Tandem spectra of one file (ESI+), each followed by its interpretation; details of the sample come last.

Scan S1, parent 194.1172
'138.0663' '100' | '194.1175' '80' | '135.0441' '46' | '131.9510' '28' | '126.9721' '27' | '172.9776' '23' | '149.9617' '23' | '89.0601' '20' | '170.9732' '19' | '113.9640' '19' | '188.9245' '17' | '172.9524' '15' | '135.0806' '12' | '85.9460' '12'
Tentative composition C11H16NO2+. This scan alone may not settle the call. Retention time: 123 s.

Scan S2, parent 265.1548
'72.0815' '100' [C4H10N+] | '166.0865' '15' [C9H12NO2+ loss of C5H9NO] | '120.0812' '8' [C8H10N+] | '55.0551' '7' [C4H7+] | '265.1543' '7' [C14H21N2O3+ (precursor)] | '147.8880' '4' | '113.0441' '4' | '78.9723' '4' | '57.9050' '4'
Likely Valylphenylalanine, CC(C)C(N)C(=O)NC(Cc1ccccc1)C(=O)O or a close isomer (C14H20N2O3, [M+H]+). Likely class: Carboxylic acids and derivatives. Retention time: 124 s.
Structure candidates for C14H20N2O3 [M+H]+, most likely first: Valylphenylalanine, CC(C)C(N)C(=O)NC(Cc1ccccc1)C(=O)O 76% | not listed 24%

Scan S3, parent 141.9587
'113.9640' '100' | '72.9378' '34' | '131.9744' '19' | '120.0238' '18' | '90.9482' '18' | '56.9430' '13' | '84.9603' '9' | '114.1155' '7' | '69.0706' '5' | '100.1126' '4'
Reads as inorganic or metal-containing ion. Retention time: 124 s.

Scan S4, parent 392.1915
'149.0234' '100' [C8H5O3+] | '185.0810' '57' [C9H13O4+] | '150.0267' '21' | '71.0863' '15' [C5H11+] | '153.0547' '11' [C8H9O3+] | '167.0340' '9' [C8H7O4+] | '57.0707' '9' [C4H9+] | '186.0843' '7' | '120.0809' '4'
Tentative composition C17H30NO9+. Retention time: 126 s.

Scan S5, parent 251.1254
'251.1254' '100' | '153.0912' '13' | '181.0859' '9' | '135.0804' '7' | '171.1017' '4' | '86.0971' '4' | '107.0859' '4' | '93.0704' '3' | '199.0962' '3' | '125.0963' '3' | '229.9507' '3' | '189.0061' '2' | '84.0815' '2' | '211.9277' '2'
Low-mass fragments fit 171.1017 C9H15O3+, 125.0963 C8H13O+, 107.0859 C8H11+, 93.0704 C7H9+, 86.0971 C5H12N+, 84.0815 C5H10N+. Often a marker: 86.0971 (leucine or isoleucine immonium), 84.0815 (lysine or pipecolate immonium); isomers are possible. Formula: undetermined. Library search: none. Retention time: 127 s.

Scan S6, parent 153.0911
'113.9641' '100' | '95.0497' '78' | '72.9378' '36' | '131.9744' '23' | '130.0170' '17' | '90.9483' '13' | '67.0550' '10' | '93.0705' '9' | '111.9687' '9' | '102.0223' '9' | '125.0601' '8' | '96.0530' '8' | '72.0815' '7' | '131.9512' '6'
C9H13O2+; most likely C9H12O2 as [M+H]+. No structure assigned. Much of the strong signal is not assigned to this ion. Retention time: 127 s.

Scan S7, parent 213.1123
'167.0704' '100' [C9H11O3+ loss of C2H6O] | '107.0496' '40' [C7H7O+] | '163.0754' '34' [C10H11O2+ loss of CH6O2] | '195.1018' '18' [C11H15O3+ loss of H2O] | '88.0763' '17' | '135.0804' '15' [C9H11O+ loss of C2H6O3] | '168.0738' '11' | '213.1128' '9' [C11H17O4+ (precursor)] | '81.0706' '7' [C6H9+] | '155.1069' '6' [C9H15O2+ loss of C2H2O2] | '95.0496' '6' [C6H7O+] | '127.1119' '6' [C8H15O+ loss of C3H2O3] | '105.0703' '5' [C8H9+] | '180.0783' '4'
[M+H]+ of C11H16O4; best candidate, uncertain: 4-(3-hydroxypropyl)-2,6-dimethoxyphenol, COc1cc(CCCO)cc(OC)c1O. Likely class: Phenols. Retention time: 130 s.
Structure candidates for C11H16O4 [M+H]+, most likely first: 4-(3-hydroxypropyl)-2,6-dimethoxyphenol, COc1cc(CCCO)cc(OC)c1O 67% | not listed 33%

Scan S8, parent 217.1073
'143.0704' '100' [C7H11O3+ loss of C3H6O2] | '183.1017' '95' | '69.0706' '49' [C5H9+] | '181.0860' '41' [C10H13O3+ loss of 2 H2O] | '217.1070' '41' [C10H17O5+ (precursor)] | '155.1069' '35' [C9H15O2+ loss of CH2O3] | '125.0601' '30' [C7H9O2+ loss of C3H8O3] | '165.0911' '30' | '176.9722' '29' | '99.0446' '29' [C5H7O2+] | '97.0653' '26' [C6H9O+] | '123.0807' '21' [C8H11O+ loss of C2H6O4] | '173.1175' '20' [C9H17O3+ loss of CO2] | '198.1492' '19'
C10H17O5+; most likely C10H16O5 as [M+H]+. No structure assigned. Retention time: 130 s.

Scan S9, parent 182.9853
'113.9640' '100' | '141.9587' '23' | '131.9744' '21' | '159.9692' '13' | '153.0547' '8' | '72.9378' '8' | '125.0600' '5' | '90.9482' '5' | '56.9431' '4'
Reads as inorganic or metal-containing ion. Retention time: 132 s.

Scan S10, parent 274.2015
'153.0911' '100' | '211.1328' '51' [C12H19O3+ loss of C2H9NO] | '95.0497' '44' [C6H7O+] | '99.0445' '32' [C5H7O2+] | '154.0946' '19' | '104.0710' '12' | '135.0807' '11' [C9H11O+] | '169.1223' '11' [C10H17O2+] | '109.0651' '10' [C7H9O+] | '151.1118' '9' | '146.0811' '8' | '212.1364' '8' | '101.0601' '7' [C5H9O2+] | '274.2010' '7' [C14H28NO4+ (precursor)]
Tentative composition C14H28NO4+. Retention time: 136 s.

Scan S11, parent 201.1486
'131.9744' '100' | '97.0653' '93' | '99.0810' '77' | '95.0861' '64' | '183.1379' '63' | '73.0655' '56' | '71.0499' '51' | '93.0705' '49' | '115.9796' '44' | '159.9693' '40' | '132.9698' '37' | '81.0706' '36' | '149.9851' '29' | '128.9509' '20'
Precursor loses H2O to 183.1379. Low-mass fragments fit 99.0810 C6H11O+, 97.0653 C6H9O+, 95.0861 C7H11+, 81.0706 C6H9+. Formula: undetermined. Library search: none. Retention time: 137 s.

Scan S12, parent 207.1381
'84.9603' '100' | '149.0962' '81' [C10H13O+ loss of C3H6O] | '207.1378' '53' [C13H19O2+ (precursor)] | '123.0806' '26' [C8H11O+ loss of C5H8O] | '125.9865' '23' | '143.9969' '22' | '85.0290' '22' [C4H5O2+] | '123.1170' '21' [C9H15+ loss of C4H4O2] | '184.9695' '19' | '119.0859' '19' [C9H11+ loss of C4H8O2] | '107.0859' '19' [C8H11+] | '151.1118' '17' [C10H15O+ loss of C3H4O] | '161.0962' '16' [C11H13O+ loss of C2H6O] | '131.0855' '14' [C10H11+ loss of C3H8O2]
C13H19O2+; most likely C13H18O2 as [M+H]+. No structure assigned. Retention time: 138 s.
Structure candidates for C13H18O2 [M+H]+, most likely first: 3,5,5-trimethyl-4-[(E)-3-oxobut-1-enyl]cyclohex-3-en-1-one, CC(=O)C=CC1=C(C)CC(=O)CC1(C)C 7% | 4-Oxo-b-ionone, CC(=O)C=CC1=C(C)C(=O)CCC1(C)C 3% | not listed 90%

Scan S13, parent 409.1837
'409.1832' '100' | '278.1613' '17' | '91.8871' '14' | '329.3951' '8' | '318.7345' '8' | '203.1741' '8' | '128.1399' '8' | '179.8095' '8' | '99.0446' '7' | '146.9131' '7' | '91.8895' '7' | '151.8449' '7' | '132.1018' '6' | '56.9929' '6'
Composition C19H30NaO8+; not identified further. This ion alone may not settle the call. Retention time: 139 s.

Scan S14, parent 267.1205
'267.1202' '100' [C12H20NaO5+ (precursor)] | '99.0446' '5' [C5H7O2+] | '209.1171' '4' [C12H17O3+ loss of H3NaO2] | '249.1484' '4' | '123.0809' '3' [C8H11O+] | '191.1069' '3' [C12H15O2+ loss of H5NaO3] | '149.0961' '3' [C10H13O+] | '107.0859' '2' [C8H11+] | '249.1104' '2' [C12H18NaO4+ loss of H2O] | '167.1067' '2' [C10H15O2+] | '95.0498' '2' [C6H7O+] | '85.0654' '2' [C5H9O+] | '93.0705' '2' [C7H9+] | '251.1749' '2'
C12H20NaO5+; most likely C12H20O5 as [M+Na]+. No structure assigned. This scan alone may not settle the call. Retention time: 139 s.

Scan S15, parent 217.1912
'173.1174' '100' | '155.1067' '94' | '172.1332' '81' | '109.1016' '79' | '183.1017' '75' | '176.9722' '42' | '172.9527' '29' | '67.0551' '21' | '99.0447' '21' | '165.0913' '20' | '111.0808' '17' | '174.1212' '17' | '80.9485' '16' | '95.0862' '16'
Tentative composition C11H25N2O2+. Much of the strong signal is not assigned to this ion. Retention time: 140 s.

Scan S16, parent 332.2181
'72.0815' '100' [C4H10N+] | '173.1286' '71' [C8H17N2O2+] | '201.1234' '70' [C9H17N2O3+] | '233.1496' '53' [C10H21N2O4+ loss of C5H9NO] | '74.0607' '41' [C3H8NO+] | '128.1072' '41' [C7H14NO+] | '132.1021' '15' [C6H14NO2+] | '86.0970' '15' [C5H12N+] | '138.0914' '9' [C8H12NO+] | '234.1532' '8' | '187.1442' '8' [C9H19N2O2+] | '174.1321' '7' | '155.1179' '7' [C8H15N2O+] | '202.1271' '6'
C15H30N3O5+; most likely C15H29N3O5 as [M+H]+. No structure assigned. Likely class: Polypeptides. Retention time: 140 s.
Structure candidates for C15H29N3O5 [M+H]+, most likely first: Val-Thr-Leu, CC(C)CC(NC(=O)C(NC(=O)C(N)C(C)C)C(C)O)C(=O)O 16% | Val-Thr-Ile, CCC(C)C(NC(=O)C(NC(=O)C(N)C(C)C)C(C)O)C(=O)O 6% | not listed 78%

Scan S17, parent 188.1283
'170.1176' '100' [C9H16NO2+ loss of H2O] | '107.0860' '76' [C8H11+ loss of CH7NO3] | '125.0963' '70' [C8H13O+ loss of CH5NO2] | '135.0806' '67' [C9H11O+ loss of 2 H2O + NH3] | '153.0910' '64' [C9H13O2+ loss of H2O + NH3] | '93.0704' '41' [C7H9+ loss of C2H9NO3] | '97.1017' '26' [C7H13+ loss of C2H5NO3] | '142.1229' '26' [C8H16NO+ loss of CH2O2] | '79.0550' '25' [C6H7+] | '86.0607' '20' [C4H8NO+] | '111.0807' '18' [C7H11O+ loss of C2H7NO2] | '124.1122' '18' [C8H14N+ loss of CH2O2 + H2O] | '83.0862' '17' [C6H11+] | '152.1070' '13' [C9H14NO+ loss of 2 H2O]
[M+H]+ of C9H17NO3; best candidate, uncertain: 9-amino-9-oxononanoic acid, NC(=O)CCCCCCCC(=O)O. Likely class: Fatty Acyls. Retention time: 142 s.
Structure candidates for C9H17NO3 [M+H]+, most likely first: 9-amino-9-oxononanoic acid, NC(=O)CCCCCCCC(=O)O 50% | 8-amino-7-oxononanoic acid, CC(N)C(=O)CCCCCC(=O)O 7% | 8-amino-2-methyl-8-oxooctanoic acid, CC(CCCCCC(N)=O)C(=O)O 5% | not listed 38%

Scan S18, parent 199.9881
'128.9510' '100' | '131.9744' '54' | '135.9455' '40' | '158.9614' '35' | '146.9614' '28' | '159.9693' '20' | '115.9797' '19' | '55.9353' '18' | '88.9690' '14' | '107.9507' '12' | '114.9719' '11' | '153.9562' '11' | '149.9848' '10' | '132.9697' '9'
Reads as inorganic or metal-containing ion. Retention time: 143 s.

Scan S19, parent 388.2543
'89.0603' '100' [C4H9O2+] | '133.0861' '64' [C6H13O3+] | '371.2276' '16' [C16H35O9+ loss of NH3] | '177.1123' '13' [C8H17O4+] | '90.0636' '4' | '87.0447' '4' [C4H7O2+] | '134.0894' '4'
[M+NH4]+ of C16H34O9, probably Octaethylene glycol, OCCOCCOCCOCCOCCOCCOCCOCCO. Likely class: Organooxygen compounds. Retention time: 144 s.
Structure candidates for C16H34O9 [M+NH4]+, most likely first: Octaethylene glycol, OCCOCCOCCOCCOCCOCCOCCOCCO 90% | not listed 10%

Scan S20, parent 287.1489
'167.0703' '100' [C9H11O3+] | '163.0755' '47' | '213.1121' '36' [C11H17O4+ loss of C3H6O2] | '195.1018' '34' [C11H15O3+ loss of C3H8O3] | '107.0495' '25' [C7H7O+] | '135.0806' '18' [C9H11O+] | '253.1069' '16' [C13H17O5+ loss of CH6O] | '207.1380' '13' [C13H19O2+ loss of CH4O4] | '90.9772' '10' | '271.1176' '10' [C13H19O6+ loss of CH4] | '168.0739' '9' | '149.0960' '7' [C10H13O+] | '193.0860' '7' [C11H13O3+ loss of C3H10O3] | '209.1176' '6' [C12H17O3+ loss of C2H6O3]
C14H23O6+; most likely C14H22O6 as [M+H]+. No structure assigned. Retention time: 145 s.
Structure candidates for C14H22O6 [M+H]+, most likely first: COc1cc(CCCO)cc(OC)c1OC(CO)CO 13% | not listed 87%

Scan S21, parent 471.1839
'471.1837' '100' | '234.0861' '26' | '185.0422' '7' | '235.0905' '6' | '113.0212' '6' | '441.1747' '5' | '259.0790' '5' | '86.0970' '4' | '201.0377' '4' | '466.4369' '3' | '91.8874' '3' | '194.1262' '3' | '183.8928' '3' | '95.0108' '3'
Precursor loses CH2O to 441.1747. Low-mass fragments fit 86.0970 C5H12N+. Often a marker: 86.0970 (leucine or isoleucine immonium); isomers are possible. Formula: undetermined. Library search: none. Retention time: 146 s.

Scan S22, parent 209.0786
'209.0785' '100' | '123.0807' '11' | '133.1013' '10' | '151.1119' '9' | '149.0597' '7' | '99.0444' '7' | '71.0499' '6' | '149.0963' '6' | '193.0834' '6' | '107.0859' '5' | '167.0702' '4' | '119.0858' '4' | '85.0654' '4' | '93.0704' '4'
Low-mass fragments fit 123.0807 C8H11O+, 107.0859 C8H11+, 99.0444 C5H7O2+, 93.0704 C7H9+, 85.0654 C5H9O+. Formula: undetermined. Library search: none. Retention time: 146 s.

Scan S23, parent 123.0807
'79.0185' '100' [C5H3O+ loss of C3H8] | '123.0807' '74' [C8H11O+ (precursor)] | '79.0549' '72' [C6H7+ loss of C2H4O] | '95.0861' '61' [C7H11+ loss of CO] | '67.0550' '38' [C5H7+ loss of C3H4O] | '88.0237' '37' | '81.0705' '29' [C6H9+ loss of C2H2O] | '70.0133' '28' | '100.0248' '27' | '56.9656' '26' | '105.0704' '19' [C8H9+ loss of H2O] | '95.0497' '13' [C6H7O+ loss of C2H4] | '84.0450' '13' | '107.0860' '12'
C8H11O+; most likely C8H10O as [M+H]+. No structure assigned. Retention time: 146 s.

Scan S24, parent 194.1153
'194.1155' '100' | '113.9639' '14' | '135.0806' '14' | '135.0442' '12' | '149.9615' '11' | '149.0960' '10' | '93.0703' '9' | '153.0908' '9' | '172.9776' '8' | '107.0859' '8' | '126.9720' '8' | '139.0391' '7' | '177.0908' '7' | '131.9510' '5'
Formula: undetermined. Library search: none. Retention time: 147 s.

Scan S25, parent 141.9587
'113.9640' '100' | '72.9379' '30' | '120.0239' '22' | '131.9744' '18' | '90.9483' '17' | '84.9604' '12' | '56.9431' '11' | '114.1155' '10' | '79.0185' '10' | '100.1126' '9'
Reads as inorganic or metal-containing ion. Retention time: 147 s.

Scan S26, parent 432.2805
'89.0603' '100' [C4H9O2+] | '133.0861' '62' [C6H13O3+] | '177.1122' '16' [C8H17O4+] | '415.2539' '10' [C18H39O10+ loss of NH3] | '87.0447' '5' [C4H7O2+] | '90.0636' '5' | '134.0893' '5'
[M+NH4]+ of C18H38O10, probably Nonaethylene glycol, OCCOCCOCCOCCOCCOCCOCCOCCOCCO. Likely class: Organooxygen compounds. Retention time: 150 s.
Structure candidates for C18H38O10 [M+NH4]+, most likely first: Nonaethylene glycol, OCCOCCOCCOCCOCCOCCOCCOCCOCCO 88% | not listed 12%

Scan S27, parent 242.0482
'242.0482' '100' [C10H12NO4S+ (precursor)] | '224.0376' '42' [C10H10NO3S+ loss of H2O] | '99.0445' '27' [C5H7O2+] | '199.0299' '23' [C8H9NO3S+•] | '207.1380' '21' | '149.0963' '20' | '107.0860' '14' [C8H11+] | '123.0808' '12' [C8H11O+] | '125.0964' '11' | '139.0754' '10' [C8H11O2+] | '225.1487' '10' | '135.0804' '10' [C9H11O+] | '109.0652' '10' [C7H9O+] | '95.0496' '9' [C6H7O+]
C10H12NO4S+; most likely C10H11NO4S as [M+H]+. No structure assigned. This scan alone may not settle the call. Retention time: 150 s.

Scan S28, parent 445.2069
'103.0394' '100' [C4H7O3+] | '89.0603' '82' [C4H9O2+] | '133.0861' '43' [C6H13O3+] | '87.0447' '24' [C4H7O2+] | '177.1122' '10' [C8H17O4+] | '175.0967' '10' [C8H15O4+] | '131.0704' '9' [C6H11O3+] | '147.0653' '8' [C6H11O4+] | '429.2344' '7' | '86.0970' '7' | '265.1437' '5' [C15H21O4+] | '163.0967' '5' [C7H15O4+] | '72.0814' '5' | '121.0860' '4' [C5H13O3+]
[M+H]+ of C21H32O10; a weak lead is dihydrophaseic acid 4-O-glucoside, CC(C=CC1(O)C2(C)COC1(C)CC(OC1OC(CO)C(O)C(O)C1O)C2)=CC(=O)O or something close to it. This scan alone may not settle the call. Retention time: 151 s.
Structure candidates for C21H32O10 [M+H]+, most likely first: dihydrophaseic acid 4-O-glucoside, CC(C=CC1(O)C2(C)COC1(C)CC(OC1OC(CO)C(O)C(O)C1O)C2)=CC(=O)O 25% | not listed 75%

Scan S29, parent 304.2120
'207.1382' '100' [C13H19O2+ loss of C2H11NO3] | '90.9772' '49' | '143.1068' '42' [C8H15O2+] | '225.1481' '42' | '99.0444' '35' [C5H7O2+] | '243.1592' '30' [C13H23O4+ loss of C2H7NO] | '149.0962' '23' [C10H13O+] | '101.0601' '20' [C5H9O2+] | '148.0605' '19' | '205.1223' '17' [C13H17O2+ loss of C2H13NO3] | '241.1433' '17' [C13H21O4+ loss of C2H9NO] | '223.1329' '15' [C13H19O3+ loss of C2H11NO2] | '130.0499' '13' | '95.0860' '12' [C7H11+]
C15H30NO5+; most likely C15H26O5 as [M+NH4]+. No structure assigned. Retention time: 151 s.

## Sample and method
Organism or sample type: Homo sapiens
Acquired on: Q Exactive
Study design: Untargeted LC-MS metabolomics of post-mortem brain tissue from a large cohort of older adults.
Material: brain tissue
Title: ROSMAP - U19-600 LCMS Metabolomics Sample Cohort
